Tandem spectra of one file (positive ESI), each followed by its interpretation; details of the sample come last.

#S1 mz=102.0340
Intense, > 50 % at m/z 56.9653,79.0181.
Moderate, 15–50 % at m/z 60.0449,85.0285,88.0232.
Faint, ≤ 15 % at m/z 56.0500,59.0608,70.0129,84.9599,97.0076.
Not annotated. tR 1.4 min.

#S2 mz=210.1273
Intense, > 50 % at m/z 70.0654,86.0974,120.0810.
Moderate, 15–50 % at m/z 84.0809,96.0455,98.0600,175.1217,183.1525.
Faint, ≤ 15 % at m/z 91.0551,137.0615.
Tentative formulas, best first: C15H16N+ (53% of fragment height). The first would be C15H15N as [M+H]+. If C15H16N+: fragment formulas: 120.0810 C8H10N+, 91.0551 C7H7+, 84.0809 C5H10N+, 70.0654 C4H8N+. tR 1.4 min.

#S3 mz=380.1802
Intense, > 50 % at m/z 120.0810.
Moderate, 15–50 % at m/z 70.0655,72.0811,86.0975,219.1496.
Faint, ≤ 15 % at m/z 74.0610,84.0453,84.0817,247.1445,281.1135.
Likely Val-Phe-Asp, CC(C)C(N)C(=O)NC(Cc1ccccc1)C(=O)NC(CC(=O)O)C(=O)O or a close isomer (C18H25N3O6, [M+H]+). Likely class: Polypeptides. tR 1.4 min.
Peak assignments: 70.0655: C4H8N+; 72.0811: C4H10N+; 74.0610: C3H8NO+; 84.0453: C4H6NO+; 84.0817: C5H10N+; 86.0975: C5H12N+; 120.0810: C8H10N+; 219.1496: C13H19N2O+; 247.1445: C14H19N2O2+; 281.1135: C13H17N2O5+ loss of C5H9NO
Possible structures for C18H25N3O6 [M+H]+ (probability): Val-Phe-Asp, CC(C)C(N)C(=O)NC(Cc1ccccc1)C(=O)NC(CC(=O)O)C(=O)O: 0.71; other: 0.29

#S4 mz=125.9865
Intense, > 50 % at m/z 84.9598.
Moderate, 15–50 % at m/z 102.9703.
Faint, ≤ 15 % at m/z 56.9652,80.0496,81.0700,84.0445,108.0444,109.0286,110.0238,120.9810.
Likely calcium adduct ion: CaC3H4NO2+. tR 1.4 min.

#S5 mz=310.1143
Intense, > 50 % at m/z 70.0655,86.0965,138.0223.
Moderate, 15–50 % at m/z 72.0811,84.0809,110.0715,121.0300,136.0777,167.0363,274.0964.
The ion is C11H20NO9+. A better scan would help confirm this. tR 1.4 min.

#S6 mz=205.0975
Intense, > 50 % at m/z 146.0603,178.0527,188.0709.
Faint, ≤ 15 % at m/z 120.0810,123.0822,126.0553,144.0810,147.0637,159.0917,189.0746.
Likely Tryptophan, NC(Cc1c[nH]c2ccccc12)C(=O)O (C11H12N2O2, [M+H]+). Likely class: Indoles and derivatives. tR 1.5 min.
Peak assignments: 120.0810: C8H10N+ loss of C3H3NO2; 126.0553: C6H8NO2+ loss of C5H5N; 144.0810: C10H10N+ loss of CH3NO2; 146.0603: C9H8NO+ loss of C2H5NO; 159.0917: C10H11N2+ tryptophan immonium; 188.0709: C11H10NO2+ loss of NH3
Possible structures for C11H12N2O2 [M+H]+ (probability): Tryptophan, NC(Cc1c[nH]c2ccccc12)C(=O)O: 0.87; other: 0.13

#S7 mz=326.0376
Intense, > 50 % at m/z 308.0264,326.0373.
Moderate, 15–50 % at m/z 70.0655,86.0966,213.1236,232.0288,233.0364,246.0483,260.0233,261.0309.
Likely Urothion, CSc1c(C(O)CO)sc2nc3nc(N)[nH]c(=O)c3nc12 (C11H11N5O3S2, [M+H]+). Likely class: Pteridines and derivatives. tR 1.5 min.
Peak assignments: 70.0655: C4H8N+; 232.0288: C9H6N5OS+ loss of C2H6O2S; 260.0233: C10H6N5O2S+ loss of CH6OS; 261.0309: C10H7N5O2S+•; 308.0264: C11H10N5O2S2+ loss of H2O; 326.0373: C11H12N5O3S2+ (precursor)
Possible structures for C11H11N5O3S2 [M+H]+ (probability): Urothion, CSc1c(C(O)CO)sc2nc3nc(N)[nH]c(=O)c3nc12: 0.76; other: 0.24

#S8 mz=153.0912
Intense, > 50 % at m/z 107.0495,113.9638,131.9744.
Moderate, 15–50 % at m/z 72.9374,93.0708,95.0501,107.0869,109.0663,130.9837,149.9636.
Losses from the precursor: CH2O2 to 107.0869, C2H6O to 107.0495, C2H4O2 to 93.0708. By mass alone: 95.0501 C6H7O+, 93.0708 C7H9+. tR 1.5 min.

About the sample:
Species: Mus musculus
Instrument: Q-Exactive
Preparation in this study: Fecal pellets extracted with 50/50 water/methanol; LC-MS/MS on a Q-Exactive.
Time: collection 17
Extract: 50/50 water/methanol
Latitude and longitude as deposited: 32.84 N, 117.26 W
Treatment: room air control
Setting: On counter
Medium: high-fat diet
Genotype: LDLR knockout
Dose: 8 weeks
Material: feces
Cage: 3
Dataset: Mouse Fecal Metabolites
Repository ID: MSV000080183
